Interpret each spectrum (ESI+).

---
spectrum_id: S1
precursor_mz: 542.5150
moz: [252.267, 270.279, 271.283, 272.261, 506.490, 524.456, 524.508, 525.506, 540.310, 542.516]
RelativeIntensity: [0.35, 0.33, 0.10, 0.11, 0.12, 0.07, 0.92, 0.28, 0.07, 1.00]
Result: Ion formula C33H68NO4+; adduct and structure open. This scan alone may not settle the call. Retention 9.4 min.

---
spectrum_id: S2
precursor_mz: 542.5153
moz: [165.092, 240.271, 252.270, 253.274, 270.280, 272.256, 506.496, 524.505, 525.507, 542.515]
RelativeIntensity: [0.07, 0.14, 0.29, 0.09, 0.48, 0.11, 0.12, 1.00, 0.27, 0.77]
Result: C33H68NO4+; most likely C33H67NO4 as [M+H]+. No structure assigned. This scan alone may not settle the call. Retention 9.4 min.
Peak assignments: 542.515 = C33H68NO4+ precursor | 524.505 = C33H66NO3+ (loss of H2O) | 270.280 = C17H36NO+

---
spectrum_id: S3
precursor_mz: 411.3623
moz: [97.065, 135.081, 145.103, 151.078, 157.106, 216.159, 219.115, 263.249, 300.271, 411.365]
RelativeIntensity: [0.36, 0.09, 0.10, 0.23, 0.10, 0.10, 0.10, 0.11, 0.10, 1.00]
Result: Ion formula probably C29H47O+. Retention 9.4 min.

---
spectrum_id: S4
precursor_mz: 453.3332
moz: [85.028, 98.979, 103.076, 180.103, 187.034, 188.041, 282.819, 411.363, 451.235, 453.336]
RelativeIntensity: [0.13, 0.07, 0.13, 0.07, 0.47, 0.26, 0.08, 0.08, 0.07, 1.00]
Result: Ion formula probably C30H45O3+. This scan alone may not settle the call. Retention 9.4 min.

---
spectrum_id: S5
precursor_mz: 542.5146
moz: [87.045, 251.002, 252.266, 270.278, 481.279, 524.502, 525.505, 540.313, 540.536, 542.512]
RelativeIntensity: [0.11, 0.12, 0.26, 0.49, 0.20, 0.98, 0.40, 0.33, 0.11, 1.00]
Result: Likely the lipid Cer 33:0;O3 (C33H67NO4, [M+H]+). Retention 9.4 min.
Peak assignments: 542.512 = C33H68NO4+ precursor | 524.502 = C33H66NO3+ (loss of H2O) | 270.278 = C17H36NO+ | 87.045 = C4H7O2+

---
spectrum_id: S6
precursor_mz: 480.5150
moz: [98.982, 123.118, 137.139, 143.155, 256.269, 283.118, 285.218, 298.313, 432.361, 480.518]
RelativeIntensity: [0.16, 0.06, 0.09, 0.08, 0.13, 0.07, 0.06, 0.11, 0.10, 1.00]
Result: Low-mass fragments fit 143.155 C8H19N2+, 123.118 C9H15+. Retention 9.4 min.

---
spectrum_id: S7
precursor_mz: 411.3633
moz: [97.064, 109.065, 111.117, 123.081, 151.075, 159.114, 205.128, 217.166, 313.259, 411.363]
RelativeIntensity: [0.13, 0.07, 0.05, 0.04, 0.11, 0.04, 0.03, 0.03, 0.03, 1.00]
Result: Ion formula probably C29H47O+. This scan alone may not settle the call. Retention 9.4 min.

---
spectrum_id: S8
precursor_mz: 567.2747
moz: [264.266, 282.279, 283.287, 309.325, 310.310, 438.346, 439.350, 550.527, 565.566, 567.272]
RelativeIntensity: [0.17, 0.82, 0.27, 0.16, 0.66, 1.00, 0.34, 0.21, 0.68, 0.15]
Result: Ion formula probably C23H40N6NaO9+. The call may need more than this one scan. Much of the strong signal is not assigned to this ion. Retention 9.4 min.

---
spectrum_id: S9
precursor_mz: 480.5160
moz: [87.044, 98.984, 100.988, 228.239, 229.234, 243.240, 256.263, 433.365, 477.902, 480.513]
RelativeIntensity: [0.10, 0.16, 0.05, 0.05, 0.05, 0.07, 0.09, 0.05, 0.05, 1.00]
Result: Ion formula probably C32H66NO+. This scan alone may not settle the call. Retention 9.4 min.

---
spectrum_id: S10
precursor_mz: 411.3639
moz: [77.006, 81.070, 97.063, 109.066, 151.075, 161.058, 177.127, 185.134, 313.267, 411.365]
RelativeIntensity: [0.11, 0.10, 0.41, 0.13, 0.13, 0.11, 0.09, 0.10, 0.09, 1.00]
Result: Low-mass fragments fit 81.070 C6H9+. Retention 9.4 min.

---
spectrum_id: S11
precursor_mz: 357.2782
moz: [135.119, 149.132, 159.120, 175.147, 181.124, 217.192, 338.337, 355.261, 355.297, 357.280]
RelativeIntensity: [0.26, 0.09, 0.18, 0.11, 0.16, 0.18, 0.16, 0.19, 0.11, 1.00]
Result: Ion formula probably C24H37O2+. This scan alone may not settle the call. Retention 9.5 min.

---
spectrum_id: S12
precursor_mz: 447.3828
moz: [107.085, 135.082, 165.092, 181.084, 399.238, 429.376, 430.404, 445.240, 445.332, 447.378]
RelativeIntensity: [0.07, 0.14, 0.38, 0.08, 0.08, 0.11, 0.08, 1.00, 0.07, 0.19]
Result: C29H51O3+; most likely C29H50O3 as [M+H]+. No structure assigned. Retention 9.5 min.

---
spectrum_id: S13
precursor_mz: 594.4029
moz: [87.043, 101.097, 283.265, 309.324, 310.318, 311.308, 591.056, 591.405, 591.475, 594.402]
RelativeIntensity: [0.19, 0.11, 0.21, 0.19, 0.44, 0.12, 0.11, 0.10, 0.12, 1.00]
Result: Low-mass fragments fit 101.097 C6H13O+, 87.043 C4H7O2+. Retention 9.5 min.

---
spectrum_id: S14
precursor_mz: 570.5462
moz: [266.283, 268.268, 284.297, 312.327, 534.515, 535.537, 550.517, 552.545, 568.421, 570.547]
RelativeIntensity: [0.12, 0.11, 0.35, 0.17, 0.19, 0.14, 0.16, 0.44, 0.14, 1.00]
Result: Ion formula probably C35H72NO4+. Retention 9.5 min.

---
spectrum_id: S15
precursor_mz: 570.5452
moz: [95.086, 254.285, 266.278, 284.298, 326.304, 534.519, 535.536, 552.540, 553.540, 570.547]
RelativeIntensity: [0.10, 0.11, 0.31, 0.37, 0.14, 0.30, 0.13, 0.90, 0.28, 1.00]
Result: Ion formula C35H72NO4+; adduct and structure open. Retention 9.5 min.

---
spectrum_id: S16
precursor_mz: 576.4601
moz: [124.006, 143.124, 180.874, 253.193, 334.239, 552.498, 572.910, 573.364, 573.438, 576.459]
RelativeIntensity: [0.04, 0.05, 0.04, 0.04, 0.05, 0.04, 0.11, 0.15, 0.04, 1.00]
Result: Ion formula probably C33H63NNaO5+. Another ion of the same compound would help confirm this. Retention 9.6 min.

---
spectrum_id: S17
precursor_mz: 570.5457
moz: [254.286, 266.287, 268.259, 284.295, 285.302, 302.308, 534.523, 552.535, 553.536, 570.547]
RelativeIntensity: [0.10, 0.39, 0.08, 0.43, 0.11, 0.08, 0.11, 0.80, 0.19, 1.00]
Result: A weak lead: Cer 35:0;O3, C35H71NO4, [M+H]+. Retention 9.6 min.
Peak assignments: 570.547 = C35H72NO4+ precursor | 552.535 = C35H70NO3+ (loss of H2O) | 534.523 = C35H68NO2+ (loss of 2 H2O) | 284.295 = C18H38NO+ | 254.286 = C17H36N+

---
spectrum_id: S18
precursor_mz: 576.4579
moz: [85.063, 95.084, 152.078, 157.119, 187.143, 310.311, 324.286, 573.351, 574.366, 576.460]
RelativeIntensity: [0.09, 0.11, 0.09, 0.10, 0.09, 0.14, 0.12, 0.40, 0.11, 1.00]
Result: Ion formula probably C33H63NNaO5+. Another ion of the same compound would help confirm this. Retention 9.6 min.

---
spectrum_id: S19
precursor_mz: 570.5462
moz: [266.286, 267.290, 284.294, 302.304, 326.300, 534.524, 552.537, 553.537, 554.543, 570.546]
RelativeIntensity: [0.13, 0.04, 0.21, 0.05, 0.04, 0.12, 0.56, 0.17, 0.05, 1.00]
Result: A weak lead: Cer 35:0;O3, C35H71NO4, [M+H]+. Retention 9.6 min.
Peak assignments: 570.546 = C35H72NO4+ precursor | 552.537 = C35H70NO3+ (loss of H2O) | 534.524 = C35H68NO2+ (loss of 2 H2O) | 302.304 = C18H40NO2+ | 284.294 = C18H38NO+ | 266.286 = C18H36N+

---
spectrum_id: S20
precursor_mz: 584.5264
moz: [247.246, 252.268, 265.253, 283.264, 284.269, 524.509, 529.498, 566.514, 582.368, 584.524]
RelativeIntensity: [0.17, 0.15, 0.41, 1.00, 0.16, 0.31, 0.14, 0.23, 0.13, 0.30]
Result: Ion formula probably C35H70NO5+. This scan alone may not settle the call. Retention 9.6 min.
Peak assignments: 584.524 = C35H70NO5+ precursor | 566.514 = C35H68NO4+ (loss of H2O) | 283.264 = C18H35O2+ | 265.253 = C18H33O+ | 252.268 = C17H34N+

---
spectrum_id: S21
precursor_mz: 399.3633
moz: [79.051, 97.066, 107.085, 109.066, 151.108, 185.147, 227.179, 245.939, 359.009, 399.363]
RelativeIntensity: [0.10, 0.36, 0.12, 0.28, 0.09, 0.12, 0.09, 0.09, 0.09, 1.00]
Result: C28H47O+; most likely C28H46O as [M+H]+. No structure assigned. Retention 9.6 min.

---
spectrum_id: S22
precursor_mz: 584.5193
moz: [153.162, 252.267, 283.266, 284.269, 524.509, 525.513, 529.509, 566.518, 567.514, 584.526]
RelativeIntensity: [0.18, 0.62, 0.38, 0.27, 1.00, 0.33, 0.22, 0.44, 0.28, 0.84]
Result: Unknown. Retention 9.6 min.

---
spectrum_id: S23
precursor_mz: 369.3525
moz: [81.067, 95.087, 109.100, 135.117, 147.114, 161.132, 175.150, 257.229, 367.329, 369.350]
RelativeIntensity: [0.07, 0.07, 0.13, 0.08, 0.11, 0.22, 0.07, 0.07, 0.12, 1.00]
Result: Ion formula C27H45+; adduct and structure open. May be an in-source fragment. Retention 9.6 min.

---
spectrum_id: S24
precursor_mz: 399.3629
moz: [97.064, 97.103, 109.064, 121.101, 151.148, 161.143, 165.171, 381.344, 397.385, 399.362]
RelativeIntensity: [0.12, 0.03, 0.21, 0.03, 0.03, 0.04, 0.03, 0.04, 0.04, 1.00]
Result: C28H47O+; most likely C28H46O as [M+H]+. No structure assigned. Class: Steroids and steroid derivatives. Retention 9.6 min.
Peak assignments: 399.362 = C28H47O+ precursor | 151.148 = C11H19+ | 121.101 = C9H13+ | 109.064 = C7H9O+ | 97.064 = C6H9O+
Structure candidates for C28H46O [M+H]+, most likely first: CCC(C)CCCC(C)C1CCC2C3CCC4=CC(=O)CCC4(C)C3CCC12C 0.29 | campest-4-en-3-one, CC(C)C(C)CCC(C)C1CCC2C3CCC4=CC(=O)CCC4(C)C3CCC12C 0.13 | CC(C)CCCC(C)C1CCC2C3C(C)CC4=CC(=O)CCC4(C)C3CCC12C 0.05 | none of these 0.53

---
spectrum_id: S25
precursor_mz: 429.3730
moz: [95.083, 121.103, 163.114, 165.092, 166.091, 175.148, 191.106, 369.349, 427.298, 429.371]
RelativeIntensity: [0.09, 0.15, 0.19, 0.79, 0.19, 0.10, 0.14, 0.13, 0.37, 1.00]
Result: Ion formula C29H49O2+; adduct and structure open. Retention 9.6 min.

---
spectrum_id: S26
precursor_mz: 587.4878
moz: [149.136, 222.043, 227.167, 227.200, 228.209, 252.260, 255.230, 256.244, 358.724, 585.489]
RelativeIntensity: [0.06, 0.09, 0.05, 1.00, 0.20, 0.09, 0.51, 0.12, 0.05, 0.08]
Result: Ion formula probably C34H67O7+. Retention 9.6 min.
Peak assignments: 227.200 = C14H27O2+

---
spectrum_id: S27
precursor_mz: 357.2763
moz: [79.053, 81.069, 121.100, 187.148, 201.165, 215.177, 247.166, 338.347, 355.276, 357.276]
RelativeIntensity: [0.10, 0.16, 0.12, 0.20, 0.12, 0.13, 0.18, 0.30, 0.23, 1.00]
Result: Ion formula probably C24H37O2+. This scan alone may not settle the call. Retention 9.7 min.

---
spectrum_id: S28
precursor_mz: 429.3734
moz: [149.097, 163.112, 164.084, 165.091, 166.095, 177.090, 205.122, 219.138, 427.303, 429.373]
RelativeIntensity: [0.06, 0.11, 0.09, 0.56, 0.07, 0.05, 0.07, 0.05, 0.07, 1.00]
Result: C29H49O2+; most likely C29H48O2 as [M+H]+. No structure assigned. Class: Prenol lipids. Retention 9.7 min.
Peak assignments: 429.373 = C29H49O2+ precursor | 219.138 = C14H19O2+ | 205.122 = C13H17O2+ | 165.091 = C10H13O2+ | 164.084 = C10H12O2+• | 163.112 = C11H15O+
Structure candidates for C29H48O2 [M+H]+, most likely first: C=C(C)CCCC(C)CCCC(C)CCCC1(C)CCc2c(C)c(O)c(C)c(C)c2O1 0.30 | C=C(C)C(CCC(C)CCCC(C)C)CCC1(C)CCc2c(C)c(O)c(C)c(C)c2O1 0.03 | none of these 0.67

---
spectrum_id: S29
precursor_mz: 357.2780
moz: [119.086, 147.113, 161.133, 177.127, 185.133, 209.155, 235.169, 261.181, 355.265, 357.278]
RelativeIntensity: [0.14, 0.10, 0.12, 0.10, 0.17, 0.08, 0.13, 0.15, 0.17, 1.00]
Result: Ion formula probably C24H37O2+. Retention 9.7 min.

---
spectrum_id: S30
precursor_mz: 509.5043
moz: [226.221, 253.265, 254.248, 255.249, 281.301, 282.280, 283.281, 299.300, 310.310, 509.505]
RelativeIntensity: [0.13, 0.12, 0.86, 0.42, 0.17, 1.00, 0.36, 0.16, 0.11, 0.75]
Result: Ion formula probably C32H65N2O2+. This scan alone may not settle the call. Retention 9.7 min.
Peak assignments: 509.505 = C32H65N2O2+ precursor | 310.310 = C20H40NO+ (loss of C12H25NO) | 282.280 = C18H36NO+ | 254.248 = C16H32NO+ | 253.265 = C16H33N2+
Structure candidates for C32H64N2O2 [M+H]+, most likely first: N-[2-(tetradecanoylamino)ethyl]hexadecanamide, CCCCCCCCCCCCCCCC(=O)NCCNC(=O)CCCCCCCCCCCCC 0.11 | N-[4-(tetradecanoylamino)butyl]tetradecanamide, CCCCCCCCCCCCCC(=O)NCCCCNC(=O)CCCCCCCCCCCCC 0.03 | none of these 0.86

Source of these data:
Organism: Homo sapiens
Instrument: maXis impact HD
Preparation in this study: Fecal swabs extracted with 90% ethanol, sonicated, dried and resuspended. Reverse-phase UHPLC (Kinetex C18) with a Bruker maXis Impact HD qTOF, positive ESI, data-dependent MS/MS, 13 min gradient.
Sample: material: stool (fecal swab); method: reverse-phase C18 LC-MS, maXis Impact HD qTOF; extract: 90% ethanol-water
Dataset: American Gut Phase 1 - Metabolomics
